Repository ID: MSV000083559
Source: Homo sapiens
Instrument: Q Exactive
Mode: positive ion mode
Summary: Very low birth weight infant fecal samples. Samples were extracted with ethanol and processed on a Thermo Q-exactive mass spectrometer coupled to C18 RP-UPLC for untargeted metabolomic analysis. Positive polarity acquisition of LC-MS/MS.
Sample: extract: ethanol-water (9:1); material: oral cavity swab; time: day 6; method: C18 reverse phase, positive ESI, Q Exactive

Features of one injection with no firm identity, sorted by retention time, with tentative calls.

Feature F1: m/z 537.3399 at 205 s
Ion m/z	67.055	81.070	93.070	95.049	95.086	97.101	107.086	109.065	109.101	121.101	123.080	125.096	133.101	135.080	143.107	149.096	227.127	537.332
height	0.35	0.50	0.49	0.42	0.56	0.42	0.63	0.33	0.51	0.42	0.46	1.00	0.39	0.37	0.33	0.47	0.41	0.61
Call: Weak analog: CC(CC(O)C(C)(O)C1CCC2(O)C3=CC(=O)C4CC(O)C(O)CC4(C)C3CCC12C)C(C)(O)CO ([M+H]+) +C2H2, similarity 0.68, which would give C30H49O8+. Tentative formulas, best first: C30H49O8+ (100% of fragment height). Small ions: 109.101 C8H13+, 107.086 C8H11+, 97.101 C7H13+, 95.086 C7H11+, 93.070 C7H9+, 81.070 C6H9+, 67.055 C5H7+.

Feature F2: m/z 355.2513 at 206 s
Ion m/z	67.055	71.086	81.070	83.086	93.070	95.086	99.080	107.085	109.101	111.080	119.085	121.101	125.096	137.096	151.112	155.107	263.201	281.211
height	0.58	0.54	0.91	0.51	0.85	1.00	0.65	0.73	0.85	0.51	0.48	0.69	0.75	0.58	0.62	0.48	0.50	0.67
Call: Tentative composition C20H35O5+. (p = 0.79).
Peaks: m/z 67.055 C5H7+ | m/z 71.086 C5H11+ | m/z 81.070 C6H9+ | m/z 83.086 C6H11+ | m/z 93.070 C7H9+ | m/z 95.086 C7H11+ | m/z 99.080 C6H11O+ | m/z 107.085 C8H11+ | m/z 109.101 C8H13+ | m/z 111.080 C7H11O+ | m/z 119.085 C9H11+ | m/z 137.096 C9H13O+ | m/z 151.112 C10H15O+ | m/z 155.107 C9H15O2+ | m/z 263.201 C17H27O2+ loss of C3H8O3 | m/z 281.211 C17H29O3+ loss of C3H6O2

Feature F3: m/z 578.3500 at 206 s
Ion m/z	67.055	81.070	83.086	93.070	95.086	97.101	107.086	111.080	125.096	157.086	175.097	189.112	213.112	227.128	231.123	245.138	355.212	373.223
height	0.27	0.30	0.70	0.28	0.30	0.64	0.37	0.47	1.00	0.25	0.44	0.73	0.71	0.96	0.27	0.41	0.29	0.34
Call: Tentative composition C28H52NO11+.
Peaks: m/z 67.055 C5H7+ | m/z 81.070 C6H9+ | m/z 83.086 C6H11+ | m/z 93.070 C7H9+ | m/z 95.086 C7H11+ | m/z 97.101 C7H13+ | m/z 107.086 C8H11+ | m/z 111.080 C7H11O+ | m/z 157.086 C8H13O3+ | m/z 175.097 C8H15O4+ | m/z 189.112 C9H17O4+ | m/z 213.112 C11H17O4+ | m/z 227.128 C12H19O4+ | m/z 231.123 C11H19O5+ | m/z 245.138 C12H21O5+ | m/z 355.212 C19H31O6+ | m/z 373.223 C19H33O7+

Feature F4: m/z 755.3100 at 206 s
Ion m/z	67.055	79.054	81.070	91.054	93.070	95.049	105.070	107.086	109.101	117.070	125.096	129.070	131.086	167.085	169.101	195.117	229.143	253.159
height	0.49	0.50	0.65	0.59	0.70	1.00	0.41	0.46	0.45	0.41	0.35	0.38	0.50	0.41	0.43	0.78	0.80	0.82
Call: Tentative composition C34H52NaO17+. Another ion of the same compound would help confirm this. (p = 0.72).
Peaks: m/z 67.055 C5H7+ | m/z 79.054 C6H7+ | m/z 81.070 C6H9+ | m/z 91.054 C7H7+ | m/z 93.070 C7H9+ | m/z 95.049 C6H7O+ | m/z 105.070 C8H9+ | m/z 107.086 C8H11+ | m/z 109.101 C8H13+ | m/z 117.070 C9H9+ | m/z 129.070 C10H9+ | m/z 131.086 C10H11+ | m/z 167.085 C13H11+ | m/z 169.101 C13H13+ | m/z 195.117 C15H15+ | m/z 229.143 C12H21O4+ | m/z 253.159 C18H21O+

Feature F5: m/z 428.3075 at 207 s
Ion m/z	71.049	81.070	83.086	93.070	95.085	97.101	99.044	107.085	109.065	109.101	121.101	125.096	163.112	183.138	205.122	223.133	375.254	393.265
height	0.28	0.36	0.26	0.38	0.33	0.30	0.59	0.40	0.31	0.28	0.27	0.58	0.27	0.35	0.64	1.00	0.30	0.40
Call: Small ions: 109.101 C8H13+, 107.085 C8H11+, 97.101 C7H13+, 95.085 C7H11+, 93.070 C7H9+, 83.086 C6H11+, 81.070 C6H9+.

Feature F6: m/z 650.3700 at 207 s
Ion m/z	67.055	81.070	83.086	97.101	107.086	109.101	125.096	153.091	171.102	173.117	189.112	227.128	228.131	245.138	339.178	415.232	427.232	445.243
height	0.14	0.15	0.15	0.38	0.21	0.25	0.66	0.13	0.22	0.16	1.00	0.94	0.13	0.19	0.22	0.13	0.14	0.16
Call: Tentative composition C31H56NO13+.
Peaks: m/z 67.055 C5H7+ | m/z 81.070 C6H9+ | m/z 83.086 C6H11+ | m/z 97.101 C7H13+ | m/z 107.086 C8H11+ | m/z 109.101 C8H13+ | m/z 153.091 C9H13O2+ | m/z 171.102 C9H15O3+ | m/z 173.117 C9H17O3+ | m/z 189.112 C9H17O4+ | m/z 227.128 C12H19O4+ | m/z 245.138 C12H21O5+ | m/z 339.178 C18H27O6+ | m/z 415.232 C21H35O8+ | m/z 427.232 C22H35O8+ | m/z 445.243 C22H37O9+

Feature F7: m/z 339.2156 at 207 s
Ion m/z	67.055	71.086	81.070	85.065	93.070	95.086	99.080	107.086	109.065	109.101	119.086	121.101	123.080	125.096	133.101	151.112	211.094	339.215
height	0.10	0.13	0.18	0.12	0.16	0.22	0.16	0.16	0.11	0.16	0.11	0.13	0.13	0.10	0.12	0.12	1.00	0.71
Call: Likely formula C19H30O5 ([M+H]+, ion C19H31O5+). This scan alone may not settle the call. (p = 0.78).
Peaks: m/z 67.055 C5H7+ | m/z 71.086 C5H11+ | m/z 81.070 C6H9+ | m/z 85.065 C5H9O+ | m/z 93.070 C7H9+ | m/z 95.086 C7H11+ | m/z 99.080 C6H11O+ | m/z 107.086 C8H11+ | m/z 109.065 C7H9O+ | m/z 109.101 C8H13+ | m/z 119.086 C9H11+ | m/z 151.112 C10H15O+ | m/z 339.215 precursor
Possible structures for C19H30O5 [M+H]+ (probability): idebenone, COC1=C(OC)C(=O)C(CCCCCCCCCCO)=C(C)C1=O 0.22 | not listed 0.78

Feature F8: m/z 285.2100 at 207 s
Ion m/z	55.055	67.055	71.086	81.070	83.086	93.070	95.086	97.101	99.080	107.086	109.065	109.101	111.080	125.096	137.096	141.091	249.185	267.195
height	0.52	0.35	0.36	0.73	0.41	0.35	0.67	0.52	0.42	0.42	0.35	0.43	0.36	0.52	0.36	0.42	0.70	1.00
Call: Small ions: 109.101 C8H13+, 107.086 C8H11+, 97.101 C7H13+, 95.086 C7H11+, 93.070 C7H9+, 83.086 C6H11+, 81.070 C6H9+, 71.086 C5H11+, 67.055 C5H7+, 55.055 C4H7+.
